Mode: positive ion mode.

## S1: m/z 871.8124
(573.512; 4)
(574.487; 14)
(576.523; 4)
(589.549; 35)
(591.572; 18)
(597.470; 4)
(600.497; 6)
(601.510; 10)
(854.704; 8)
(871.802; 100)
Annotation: Tentative composition C57H107O5+. Another ion of the same compound would help confirm this. It comes off at 659 s.

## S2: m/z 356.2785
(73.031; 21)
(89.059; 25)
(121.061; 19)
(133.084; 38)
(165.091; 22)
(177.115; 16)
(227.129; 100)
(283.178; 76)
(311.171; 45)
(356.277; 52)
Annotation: Tentatively CC(C)(C)CC(C)(C)c1ccc(OCCOCCOCCO)cc1 or a related isomer (C20H34O4, [M+NH4]+). It comes off at 669 s.

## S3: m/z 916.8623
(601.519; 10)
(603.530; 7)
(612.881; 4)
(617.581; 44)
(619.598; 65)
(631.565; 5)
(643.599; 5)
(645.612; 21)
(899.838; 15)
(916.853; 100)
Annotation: Mass differences fit NH3 to 899.838. No formula scored well. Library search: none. It comes off at 675 s.

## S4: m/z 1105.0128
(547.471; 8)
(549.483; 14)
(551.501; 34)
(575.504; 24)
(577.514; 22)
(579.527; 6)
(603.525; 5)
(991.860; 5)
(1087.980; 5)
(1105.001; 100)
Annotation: Ion formula C69H134NO8+; adduct and structure open. It comes off at 679 s.

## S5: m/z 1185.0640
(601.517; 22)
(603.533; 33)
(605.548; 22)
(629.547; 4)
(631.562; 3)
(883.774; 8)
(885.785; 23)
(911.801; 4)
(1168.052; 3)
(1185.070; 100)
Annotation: Tentative composition C75H140NO8+. What was isolated is the M+2 isotope of that ion. It comes off at 691 s.

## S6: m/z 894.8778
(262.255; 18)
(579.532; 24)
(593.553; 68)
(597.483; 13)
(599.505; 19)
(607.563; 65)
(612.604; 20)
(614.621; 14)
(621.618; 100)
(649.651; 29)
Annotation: Tentative composition C57H116NO5+. It comes off at 702 s.

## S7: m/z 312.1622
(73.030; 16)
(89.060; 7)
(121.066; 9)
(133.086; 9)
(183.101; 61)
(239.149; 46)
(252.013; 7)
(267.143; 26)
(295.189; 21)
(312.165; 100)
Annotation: Mass differences fit CH3NO to 267.143. Small ions: 133.086 C6H13O3+, 121.066 C8H9O+, 89.060 C4H9O2+. Often a marker: 133.086 (polyethylene glycol unit); isomers are possible. No formula scored well. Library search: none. It comes off at 743 s.

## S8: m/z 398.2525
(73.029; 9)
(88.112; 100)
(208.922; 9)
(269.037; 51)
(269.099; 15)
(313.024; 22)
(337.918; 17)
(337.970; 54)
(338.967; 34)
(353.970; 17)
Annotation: Small ions: 88.112 C5H14N+, 73.029 C3H5O2+. No formula scored well. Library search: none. It comes off at 776 s.

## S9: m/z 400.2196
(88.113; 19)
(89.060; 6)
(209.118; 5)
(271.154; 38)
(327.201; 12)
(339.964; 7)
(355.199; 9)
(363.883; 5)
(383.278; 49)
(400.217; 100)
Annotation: Mass differences fit CH3NO to 355.199. Small ions: 89.060 C4H9O2+, 88.113 C5H14N+. No formula scored well. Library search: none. It comes off at 779 s.

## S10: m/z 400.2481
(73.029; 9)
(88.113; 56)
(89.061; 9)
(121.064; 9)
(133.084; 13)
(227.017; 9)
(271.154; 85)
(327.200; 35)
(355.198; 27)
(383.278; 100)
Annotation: Small ions: 89.061 C4H9O2+, 88.113 C5H14N+, 73.029 C3H5O2+. No formula scored well. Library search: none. It comes off at 792 s.

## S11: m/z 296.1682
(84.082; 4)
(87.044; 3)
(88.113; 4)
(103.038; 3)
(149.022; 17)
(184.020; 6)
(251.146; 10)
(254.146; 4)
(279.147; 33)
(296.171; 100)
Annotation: Small ions: 103.038 C4H7O3+, 88.113 C5H14N+, 87.044 C4H7O2+, 84.082 C5H10N+. No formula scored well. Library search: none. It comes off at 804 s.

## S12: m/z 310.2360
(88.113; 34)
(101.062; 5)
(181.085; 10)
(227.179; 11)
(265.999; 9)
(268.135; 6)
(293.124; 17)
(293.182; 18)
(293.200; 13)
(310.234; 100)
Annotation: Small ions: 88.113 C5H14N+. No formula scored well. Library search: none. It comes off at 820 s.

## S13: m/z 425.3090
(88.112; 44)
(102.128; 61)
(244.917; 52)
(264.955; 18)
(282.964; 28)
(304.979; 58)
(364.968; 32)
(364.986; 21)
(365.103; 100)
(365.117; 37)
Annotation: Small ions: 102.128 C6H16N+, 88.112 C5H14N+. No formula scored well. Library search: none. It comes off at 839 s.

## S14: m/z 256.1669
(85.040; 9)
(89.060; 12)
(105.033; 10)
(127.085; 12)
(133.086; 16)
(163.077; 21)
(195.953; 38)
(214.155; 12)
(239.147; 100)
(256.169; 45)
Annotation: Small ions: 89.060 C4H9O2+, 85.040 C3H5N2O+. No formula scored well. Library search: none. It comes off at 863 s.

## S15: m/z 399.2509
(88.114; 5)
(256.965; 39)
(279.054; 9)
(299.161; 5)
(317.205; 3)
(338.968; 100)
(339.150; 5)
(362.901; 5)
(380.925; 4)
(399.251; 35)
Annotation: Tentative composition C18H40O7P+. Some main peaks are unassigned, so the spectrum may be mixed. It comes off at 875 s.

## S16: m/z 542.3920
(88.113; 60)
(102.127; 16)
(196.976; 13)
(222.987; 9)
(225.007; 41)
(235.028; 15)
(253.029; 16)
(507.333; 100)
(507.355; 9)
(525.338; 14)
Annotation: Small ions: 102.127 C6H16N+, 88.113 C5H14N+. No formula scored well. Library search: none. It comes off at 878 s.

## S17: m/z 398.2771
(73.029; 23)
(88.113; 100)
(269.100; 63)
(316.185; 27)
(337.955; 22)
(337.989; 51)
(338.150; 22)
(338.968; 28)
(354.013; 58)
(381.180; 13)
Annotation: Small ions: 73.029 C3H5O2+. No formula scored well. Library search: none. It comes off at 879 s.

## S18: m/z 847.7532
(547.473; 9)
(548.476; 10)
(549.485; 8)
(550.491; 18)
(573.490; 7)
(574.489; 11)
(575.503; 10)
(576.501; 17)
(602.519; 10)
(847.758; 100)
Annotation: Tentative composition C53H100NO6+. What was isolated is the M+1 isotope of that ion. It comes off at 881 s.

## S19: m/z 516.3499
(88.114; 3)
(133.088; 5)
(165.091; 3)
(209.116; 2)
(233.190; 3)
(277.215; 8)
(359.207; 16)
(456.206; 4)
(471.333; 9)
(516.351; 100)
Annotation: Tentative composition C27H50NO8+. It comes off at 884 s.
Assigned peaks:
m/z 165.091 C10H13O2+
m/z 233.190 C16H25O+
m/z 277.215 C18H29O2+
m/z 359.207 C18H31O7+
m/z 471.333 C26H47O7+ (loss of CH3NO)
m/z 516.351 C27H50NO8+ (precursor)

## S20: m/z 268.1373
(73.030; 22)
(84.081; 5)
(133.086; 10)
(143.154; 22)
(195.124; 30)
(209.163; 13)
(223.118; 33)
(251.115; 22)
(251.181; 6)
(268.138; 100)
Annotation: Small ions: 84.081 C5H10N+. Often a marker: 84.081 (lysine or pipecolate immonium); isomers are possible. No formula scored well. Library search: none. It comes off at 889 s.

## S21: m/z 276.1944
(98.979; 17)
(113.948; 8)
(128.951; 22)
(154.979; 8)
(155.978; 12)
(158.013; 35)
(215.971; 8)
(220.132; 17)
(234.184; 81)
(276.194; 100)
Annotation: Mass differences fit C2H2O to 234.184, C4H8 to 220.132. No formula scored well. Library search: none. It comes off at 913 s.

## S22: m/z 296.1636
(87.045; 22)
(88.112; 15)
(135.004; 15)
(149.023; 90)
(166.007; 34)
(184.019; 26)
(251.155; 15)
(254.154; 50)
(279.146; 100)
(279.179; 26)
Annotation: Mass differences fit C2H2O to 254.154. Small ions: 88.112 C5H14N+, 87.045 C4H7O2+. No formula scored well. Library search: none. It comes off at 931 s.

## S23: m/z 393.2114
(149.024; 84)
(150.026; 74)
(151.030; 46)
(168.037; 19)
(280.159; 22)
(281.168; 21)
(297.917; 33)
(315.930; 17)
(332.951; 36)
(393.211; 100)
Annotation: No formula scored well. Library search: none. It comes off at 960 s.

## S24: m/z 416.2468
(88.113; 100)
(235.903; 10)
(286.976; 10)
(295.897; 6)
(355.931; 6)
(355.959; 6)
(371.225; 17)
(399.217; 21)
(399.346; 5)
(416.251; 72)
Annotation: Mass differences fit CH3NO to 371.225. Small ions: 88.113 C5H14N+. Tentative formulas, best first: C21H38NO5S+, score 0.10. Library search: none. It comes off at 961 s.

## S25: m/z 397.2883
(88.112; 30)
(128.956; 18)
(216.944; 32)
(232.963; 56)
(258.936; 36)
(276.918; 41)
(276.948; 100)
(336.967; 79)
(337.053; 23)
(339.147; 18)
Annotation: Small ions: 88.112 C5H14N+. No formula scored well. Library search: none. It comes off at 989 s.

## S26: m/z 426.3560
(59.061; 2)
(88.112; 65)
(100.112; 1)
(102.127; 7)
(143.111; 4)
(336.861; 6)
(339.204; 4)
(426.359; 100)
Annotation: Small ions: 88.112 C5H14N+. Tentative formulas, best first: C25H48NO4+, score 0.27. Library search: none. It comes off at 1002 s.

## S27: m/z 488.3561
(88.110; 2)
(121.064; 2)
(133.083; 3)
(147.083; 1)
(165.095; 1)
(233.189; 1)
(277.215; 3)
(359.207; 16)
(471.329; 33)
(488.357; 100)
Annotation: Tentatively CC(C)(C)CC(C)(C)c1ccc(OCCOCCOCCOCCOCCOCCO)cc1 or a related isomer (C26H46O7, [M+NH4]+). Likely class: Benzene and substituted derivatives. It comes off at 1005 s.
Assigned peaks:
m/z 121.064 C8H9O+
m/z 233.189 C16H25O+
m/z 359.207 C18H31O7+
m/z 471.329 C26H47O7+ (loss of NH3)
m/z 488.357 C26H50NO7+ (precursor)
Ranked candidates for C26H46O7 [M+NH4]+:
CC(C)(C)CC(C)(C)c1ccc(OCCOCCOCCOCCOCCOCCO)cc1 (0.46)
none of these (0.54)

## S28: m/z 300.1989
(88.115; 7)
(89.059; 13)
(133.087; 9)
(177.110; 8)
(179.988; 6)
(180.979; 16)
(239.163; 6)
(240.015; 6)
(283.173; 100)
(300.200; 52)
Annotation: Mass differences fit NH3 to 283.173. Small ions: 89.059 C4H9O2+. Tentative formulas, best first: C16H30NO2S+, score 0.15. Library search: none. It comes off at 1034 s.

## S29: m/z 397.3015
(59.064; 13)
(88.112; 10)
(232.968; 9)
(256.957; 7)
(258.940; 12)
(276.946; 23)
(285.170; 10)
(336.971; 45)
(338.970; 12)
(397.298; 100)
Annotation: Small ions: 88.112 C5H14N+. No formula scored well. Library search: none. It comes off at 1060 s.

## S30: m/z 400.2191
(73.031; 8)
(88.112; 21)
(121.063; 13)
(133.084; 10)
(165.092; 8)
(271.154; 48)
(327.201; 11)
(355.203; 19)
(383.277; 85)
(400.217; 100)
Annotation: Small ions: 165.092 C10H13O2+, 88.112 C5H14N+. No formula scored well. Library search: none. It comes off at 1070 s.

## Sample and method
Organism or sample type: Homo sapiens
Study design: Study of how chronic exercise training and an acute exercise session affect metabolic risk factors and adipose tissue in overweight adults. Adipose tissue was sampled before and one hour after a 1 h exercise session. Pooled plasma, lipid standards and experiment pools serve as controls.
Treatment: one hour after acute exercise
Material: subcutaneous adipose tissue
Method: QTOF positive mode
Title: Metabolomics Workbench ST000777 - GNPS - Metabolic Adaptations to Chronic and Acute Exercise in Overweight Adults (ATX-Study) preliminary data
